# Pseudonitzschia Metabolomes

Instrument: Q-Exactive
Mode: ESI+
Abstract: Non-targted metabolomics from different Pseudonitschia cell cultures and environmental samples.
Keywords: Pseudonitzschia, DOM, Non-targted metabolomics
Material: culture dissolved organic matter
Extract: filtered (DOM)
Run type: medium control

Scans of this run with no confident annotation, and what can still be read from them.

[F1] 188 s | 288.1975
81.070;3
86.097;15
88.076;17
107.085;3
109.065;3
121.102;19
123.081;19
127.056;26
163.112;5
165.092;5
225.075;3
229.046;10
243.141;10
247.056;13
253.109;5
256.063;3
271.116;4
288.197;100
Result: Low-mass fragments fit 165.092 C10H13O2+, 163.112 C11H15O+, 123.081 C8H11O+, 121.102 C9H13+, 107.085 C8H11+, 88.076 C4H10NO+, 86.097 C5H12N+, 81.070 C6H9+.

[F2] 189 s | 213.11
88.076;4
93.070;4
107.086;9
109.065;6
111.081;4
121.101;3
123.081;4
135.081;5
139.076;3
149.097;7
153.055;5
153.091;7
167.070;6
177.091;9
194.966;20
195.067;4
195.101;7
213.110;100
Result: Low-mass fragments fit 153.055 C8H9O3+, 88.076 C4H10NO+.

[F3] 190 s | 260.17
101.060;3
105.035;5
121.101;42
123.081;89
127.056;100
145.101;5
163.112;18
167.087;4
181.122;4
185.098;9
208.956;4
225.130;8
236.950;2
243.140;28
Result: Not annotated.

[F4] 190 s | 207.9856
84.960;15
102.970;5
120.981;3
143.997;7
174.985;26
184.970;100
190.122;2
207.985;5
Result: Reads as inorganic or metal-containing ion. Estimated probability 0.80.

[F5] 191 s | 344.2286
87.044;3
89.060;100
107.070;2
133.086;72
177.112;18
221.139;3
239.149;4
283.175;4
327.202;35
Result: Low-mass fragments fit 133.086 C6H13O3+, 89.060 C4H9O2+.

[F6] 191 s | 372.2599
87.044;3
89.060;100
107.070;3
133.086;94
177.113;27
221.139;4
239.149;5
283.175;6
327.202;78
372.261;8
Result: Low-mass fragments fit 133.086 C6H13O3+, 89.060 C4H9O2+.

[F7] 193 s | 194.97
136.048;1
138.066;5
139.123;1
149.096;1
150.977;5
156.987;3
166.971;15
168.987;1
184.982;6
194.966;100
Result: Reads as inorganic or metal-containing ion. Estimated probability 0.80.

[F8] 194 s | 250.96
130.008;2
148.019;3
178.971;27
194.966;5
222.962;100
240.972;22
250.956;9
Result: Reads as inorganic or metal-containing ion. Estimated probability 0.80.

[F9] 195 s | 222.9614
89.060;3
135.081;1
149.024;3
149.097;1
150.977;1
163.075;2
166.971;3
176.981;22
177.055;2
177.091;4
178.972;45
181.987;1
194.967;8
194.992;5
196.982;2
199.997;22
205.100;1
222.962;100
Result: Reads as inorganic or metal-containing ion. Estimated probability 0.80.

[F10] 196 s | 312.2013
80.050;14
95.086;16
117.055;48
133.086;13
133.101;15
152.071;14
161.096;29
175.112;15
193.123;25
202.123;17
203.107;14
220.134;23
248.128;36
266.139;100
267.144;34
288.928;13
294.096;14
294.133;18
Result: Low-mass fragments fit 95.086 C7H11+, 80.050 C5H6N+.

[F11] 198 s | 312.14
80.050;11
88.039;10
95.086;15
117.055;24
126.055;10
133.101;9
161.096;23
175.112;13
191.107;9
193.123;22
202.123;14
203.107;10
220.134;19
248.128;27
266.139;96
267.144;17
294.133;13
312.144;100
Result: Low-mass fragments fit 133.101 C10H13+, 126.055 C6H8NO2+, 117.055 C5H9O3+, 95.086 C7H11+, 88.039 C3H6NO2+, 80.050 C5H6N+.

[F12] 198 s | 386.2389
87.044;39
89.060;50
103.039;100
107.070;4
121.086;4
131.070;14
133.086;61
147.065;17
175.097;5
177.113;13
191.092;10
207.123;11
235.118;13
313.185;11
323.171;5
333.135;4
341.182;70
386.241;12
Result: Low-mass fragments fit 147.065 C6H11O4+, 133.086 C6H13O3+, 131.070 C6H11O3+, 103.039 C4H7O3+, 89.060 C4H9O2+, 87.044 C4H7O2+.

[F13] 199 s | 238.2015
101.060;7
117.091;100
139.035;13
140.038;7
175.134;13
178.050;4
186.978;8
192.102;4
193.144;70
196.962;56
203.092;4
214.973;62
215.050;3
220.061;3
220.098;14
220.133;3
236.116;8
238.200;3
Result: No annotation.

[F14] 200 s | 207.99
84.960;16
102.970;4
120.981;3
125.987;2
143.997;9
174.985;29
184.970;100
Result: Reads as inorganic or metal-containing ion. Estimated probability 0.80.

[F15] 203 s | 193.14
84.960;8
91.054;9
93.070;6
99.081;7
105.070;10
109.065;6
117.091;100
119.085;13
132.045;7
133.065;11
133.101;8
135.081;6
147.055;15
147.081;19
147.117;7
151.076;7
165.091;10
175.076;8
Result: No confident match or formula.

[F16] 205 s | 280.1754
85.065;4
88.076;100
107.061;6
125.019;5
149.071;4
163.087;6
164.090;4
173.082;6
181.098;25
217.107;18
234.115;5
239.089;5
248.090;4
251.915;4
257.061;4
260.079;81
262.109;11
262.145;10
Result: Low-mass fragments fit 107.061 C6H7N2+, 88.076 C4H10NO+.

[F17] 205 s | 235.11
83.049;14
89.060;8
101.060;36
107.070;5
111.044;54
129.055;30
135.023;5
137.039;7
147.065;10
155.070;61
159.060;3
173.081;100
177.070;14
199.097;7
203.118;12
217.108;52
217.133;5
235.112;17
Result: Low-mass fragments fit 129.055 C6H9O3+, 101.060 C5H9O2+, 89.060 C4H9O2+, 83.049 C5H7O+.

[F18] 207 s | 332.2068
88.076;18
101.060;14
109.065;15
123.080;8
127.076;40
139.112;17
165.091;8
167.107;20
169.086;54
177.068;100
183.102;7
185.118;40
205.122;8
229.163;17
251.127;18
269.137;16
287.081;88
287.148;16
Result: Low-mass fragments fit 139.112 C9H15O+, 127.076 C7H11O2+, 109.065 C7H9O+, 101.060 C5H9O2+, 88.076 C4H10NO+.

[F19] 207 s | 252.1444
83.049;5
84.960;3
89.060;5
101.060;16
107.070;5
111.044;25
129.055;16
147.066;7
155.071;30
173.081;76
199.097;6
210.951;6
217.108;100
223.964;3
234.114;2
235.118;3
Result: Low-mass fragments fit 101.060 C5H9O2+, 89.060 C4H9O2+.

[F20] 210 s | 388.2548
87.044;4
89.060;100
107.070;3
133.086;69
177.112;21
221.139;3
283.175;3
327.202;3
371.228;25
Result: Low-mass fragments fit 133.086 C6H13O3+, 89.060 C4H9O2+.

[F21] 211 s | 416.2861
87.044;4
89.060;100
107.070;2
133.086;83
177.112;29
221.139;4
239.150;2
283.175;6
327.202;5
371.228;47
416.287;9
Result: Low-mass fragments fit 133.086 C6H13O3+, 89.060 C4H9O2+.

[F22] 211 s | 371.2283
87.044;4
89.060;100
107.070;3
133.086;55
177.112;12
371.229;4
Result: Low-mass fragments fit 133.086 C6H13O3+, 89.060 C4H9O2+.

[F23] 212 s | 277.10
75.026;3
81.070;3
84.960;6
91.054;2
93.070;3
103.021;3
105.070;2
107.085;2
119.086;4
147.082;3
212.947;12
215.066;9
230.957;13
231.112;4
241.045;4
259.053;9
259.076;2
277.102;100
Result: Low-mass fragments fit 119.086 C9H11+, 107.085 C8H11+, 105.070 C8H9+, 93.070 C7H9+, 91.054 C7H7+, 81.070 C6H9+.

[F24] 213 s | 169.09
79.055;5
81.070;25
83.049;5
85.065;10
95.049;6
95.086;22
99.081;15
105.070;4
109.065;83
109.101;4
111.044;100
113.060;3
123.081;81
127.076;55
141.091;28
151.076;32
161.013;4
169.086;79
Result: Not annotated.

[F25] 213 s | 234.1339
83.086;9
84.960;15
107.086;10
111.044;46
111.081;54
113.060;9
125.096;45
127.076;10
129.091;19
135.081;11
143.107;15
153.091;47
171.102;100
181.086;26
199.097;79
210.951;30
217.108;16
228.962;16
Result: Low-mass fragments fit 171.102 C9H15O3+, 143.107 C8H15O2+, 129.091 C7H13O2+, 127.076 C7H11O2+, 125.096 C8H13O+, 113.060 C6H9O2+, 111.081 C7H11O+, 83.086 C6H11+.
